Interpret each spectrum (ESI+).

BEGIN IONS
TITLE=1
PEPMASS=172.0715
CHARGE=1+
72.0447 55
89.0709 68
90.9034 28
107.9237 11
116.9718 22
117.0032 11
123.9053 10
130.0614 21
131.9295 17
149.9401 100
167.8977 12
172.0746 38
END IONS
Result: Best ion formula, uncertain: C6H10N3O3+. This spectrum alone may not be enough to confirm it. Retention time: 11.7 min.

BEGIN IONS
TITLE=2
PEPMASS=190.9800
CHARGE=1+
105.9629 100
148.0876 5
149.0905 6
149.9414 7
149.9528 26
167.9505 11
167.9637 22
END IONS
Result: Likely inorganic or metal-containing ion. (p = 0.80). Retention time: 12.0 min.

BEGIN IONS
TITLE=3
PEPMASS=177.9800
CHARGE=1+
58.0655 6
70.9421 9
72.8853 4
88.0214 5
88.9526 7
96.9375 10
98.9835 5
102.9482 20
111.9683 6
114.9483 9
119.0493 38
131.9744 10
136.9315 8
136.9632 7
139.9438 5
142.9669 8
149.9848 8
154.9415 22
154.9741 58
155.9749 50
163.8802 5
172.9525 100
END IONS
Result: Likely inorganic or metal-containing ion. (p = 0.80). Retention time: 12.1 min.

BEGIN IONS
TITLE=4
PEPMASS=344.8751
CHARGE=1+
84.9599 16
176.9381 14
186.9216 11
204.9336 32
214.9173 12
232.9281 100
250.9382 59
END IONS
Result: Likely inorganic or metal-containing ion. (p = 0.80). Retention time: 12.2 min.

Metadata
Mass spectrometer: Q Exactive
Study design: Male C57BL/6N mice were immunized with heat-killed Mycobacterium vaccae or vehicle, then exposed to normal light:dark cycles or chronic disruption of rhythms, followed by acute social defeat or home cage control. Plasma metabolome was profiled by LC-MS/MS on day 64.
Run details: method: C18 reverse phase, positive mode, Q Exactive; run type: standard; material: sulfamethazine, sulfamethizole, sulfachloropyridazine, amitriptyline, coumarin 314
Title: ONR Primary - plasma
